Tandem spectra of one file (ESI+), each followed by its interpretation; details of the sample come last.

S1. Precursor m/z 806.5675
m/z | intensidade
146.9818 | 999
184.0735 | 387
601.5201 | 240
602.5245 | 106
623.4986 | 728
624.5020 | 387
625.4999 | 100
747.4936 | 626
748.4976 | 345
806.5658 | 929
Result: Precursor loses C3H9N to 747.4936. Tentative composition C44H82NNaO8P+. Likely class: Glycerophospholipids. RT 9.0 min.

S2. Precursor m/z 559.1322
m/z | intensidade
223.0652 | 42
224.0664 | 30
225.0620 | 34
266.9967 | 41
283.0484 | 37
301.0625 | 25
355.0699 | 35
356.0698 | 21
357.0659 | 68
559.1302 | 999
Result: Reads as siloxane background ion. A better scan would help confirm this. RT 9.0 min.

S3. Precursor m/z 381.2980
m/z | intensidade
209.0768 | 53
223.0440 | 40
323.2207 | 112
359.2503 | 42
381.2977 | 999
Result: Tentative composition C21H42NaO4+. RT 9.2 min.

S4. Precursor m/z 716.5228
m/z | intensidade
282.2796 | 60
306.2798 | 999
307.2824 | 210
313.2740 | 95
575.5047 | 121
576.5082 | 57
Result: Precursor loses C2H8NO4P to 575.5047. Main product ions: 575.5047 C37H67O4+, 313.2740 C19H37O3+, 306.2798 C20H36NO+, 282.2796 C18H36NO+. [M+H]+ of C39H74NO8P; a weak lead is LNAPE 16:0/N-18:2, CCCCCC=CCC=CCCCCCCCC(=O)NCCOP(=O)(O)OCC(O)COC(=O)CCCCCCCCCCCCCCC or something close to it. RT 9.3 min.
Candidates for C39H74NO8P [M+H]+, with the chance of each: 0.69 LNAPE 16:0/N-18:2, CCCCCC=CCC=CCCCCCCCC(=O)NCCOP(=O)(O)OCC(O)COC(=O)CCCCCCCCCCCCCCC; 0.08 CCCCCC=CCC=CCCCCCCCC(=O)NCCOP(=O)(O)OCC(COCCCCCCCCCCCCCC)OC(C)=O; 0.04 CCCCCC=CCC=CCCCCCCCC(=O)NCCOP(=O)(O)OCC(COCCCCCCCCCCC(C)C)OC(=O)CC; 0.19 other

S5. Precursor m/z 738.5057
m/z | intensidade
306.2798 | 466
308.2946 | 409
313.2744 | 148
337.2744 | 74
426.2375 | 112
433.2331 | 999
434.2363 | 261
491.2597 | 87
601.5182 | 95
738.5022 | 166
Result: Likely LNAPE 16:0/N-18:2, CCCCCC=CCC=CCCCCCCCC(=O)NCCOP(=O)(O)OCC(O)COC(=O)CCCCCCCCCCCCCCC or a close isomer (C39H74NO8P, [M+Na]+). Likely class: Glycerophospholipids. RT 9.4 min.
Candidates for C39H74NO8P [M+Na]+, with the chance of each: 0.78 LNAPE 16:0/N-18:2, CCCCCC=CCC=CCCCCCCCC(=O)NCCOP(=O)(O)OCC(O)COC(=O)CCCCCCCCCCCCCCC; 0.22 other

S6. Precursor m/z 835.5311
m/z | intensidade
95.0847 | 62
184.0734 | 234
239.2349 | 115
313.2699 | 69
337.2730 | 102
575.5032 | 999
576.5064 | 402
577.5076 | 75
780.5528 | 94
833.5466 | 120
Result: Tentatively the lipid PI 34:2 (C43H79O13P, [M+H]+). RT 9.4 min.

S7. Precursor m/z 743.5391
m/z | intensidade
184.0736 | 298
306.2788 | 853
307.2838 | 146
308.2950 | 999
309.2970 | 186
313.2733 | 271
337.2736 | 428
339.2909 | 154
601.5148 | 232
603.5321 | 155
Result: Tentative composition C41H77NO8P+. The selected precursor is its M+1 isotope peak. RT 9.4 min.

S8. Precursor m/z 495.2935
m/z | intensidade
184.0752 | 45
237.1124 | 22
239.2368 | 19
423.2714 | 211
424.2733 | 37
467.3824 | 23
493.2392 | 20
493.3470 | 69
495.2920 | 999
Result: Tentative composition C25H44NaO8+. A better scan would help confirm this. RT 9.5 min.

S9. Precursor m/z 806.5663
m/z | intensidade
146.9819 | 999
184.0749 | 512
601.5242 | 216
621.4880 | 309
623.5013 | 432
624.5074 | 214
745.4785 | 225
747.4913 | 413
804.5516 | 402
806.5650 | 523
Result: Precursor loses C3H9N to 747.4913. Tentative composition C44H82NNaO8P+. Likely class: Glycerophospholipids. A better scan would help confirm this. RT 9.5 min.

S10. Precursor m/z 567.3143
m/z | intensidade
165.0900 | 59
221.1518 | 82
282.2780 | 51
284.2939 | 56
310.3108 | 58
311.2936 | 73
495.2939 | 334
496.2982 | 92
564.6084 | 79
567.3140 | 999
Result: Not annotated. RT 9.6 min.

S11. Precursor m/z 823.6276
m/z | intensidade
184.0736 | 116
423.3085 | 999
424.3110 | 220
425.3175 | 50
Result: Tentative composition C46H88NaO10+. RT 9.6 min.

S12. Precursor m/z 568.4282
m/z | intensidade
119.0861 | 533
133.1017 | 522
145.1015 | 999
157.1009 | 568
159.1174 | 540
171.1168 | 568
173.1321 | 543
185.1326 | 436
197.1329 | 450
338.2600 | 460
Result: By mass alone: 171.1168 C13H15+, 159.1174 C12H15+, 157.1009 C12H13+, 145.1015 C11H13+, 119.0861 C9H11+. Ranked ion formulas (unconfirmed): C36H59NO2P+ (score 0.11, explains 94%). RT 9.7 min.

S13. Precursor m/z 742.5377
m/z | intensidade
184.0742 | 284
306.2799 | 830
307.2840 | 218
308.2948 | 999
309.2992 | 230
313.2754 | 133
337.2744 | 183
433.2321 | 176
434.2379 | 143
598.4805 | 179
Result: Fragments: 337.2744 C21H37O3+, 308.2948 C20H38NO+, 306.2799 C20H36NO+, 184.0742 C5H15NO4P+. Tentative composition C41H77NO8P+. Likely class: Glycerophospholipids. RT 9.8 min.

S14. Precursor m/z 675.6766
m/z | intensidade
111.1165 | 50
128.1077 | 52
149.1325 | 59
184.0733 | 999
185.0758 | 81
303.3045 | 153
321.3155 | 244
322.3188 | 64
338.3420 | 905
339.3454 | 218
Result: The ion at 338.3420 would be the monomer if this is a proton-bound dimer. By mass alone: 149.1325 C11H17+, 128.1077 C7H14NO+, 111.1165 C8H15+. RT 9.8 min.

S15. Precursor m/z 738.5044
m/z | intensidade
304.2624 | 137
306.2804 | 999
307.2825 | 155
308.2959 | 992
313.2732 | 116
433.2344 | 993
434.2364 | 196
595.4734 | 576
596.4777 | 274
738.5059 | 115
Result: Likely LNAPE 16:0/N-18:2, CCCCCC=CCC=CCCCCCCCC(=O)NCCOP(=O)(O)OCC(O)COC(=O)CCCCCCCCCCCCCCC or a close isomer (C39H74NO8P, [M+Na]+). RT 9.9 min.
Candidates for C39H74NO8P [M+Na]+, with the chance of each: 0.76 LNAPE 16:0/N-18:2, CCCCCC=CCC=CCCCCCCCC(=O)NCCOP(=O)(O)OCC(O)COC(=O)CCCCCCCCCCCCCCC; 0.24 other

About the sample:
Source given for the study: food metagenome
Instrument: maXis
Preparation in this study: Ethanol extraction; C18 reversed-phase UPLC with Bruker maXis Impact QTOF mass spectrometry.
Material: food
Extract: ethanol
Method: C18 RP-UPLC, Bruker maXis Impact QTOF
Title: ONR - Human Diet - QTOF
Keywords: food
MassIVE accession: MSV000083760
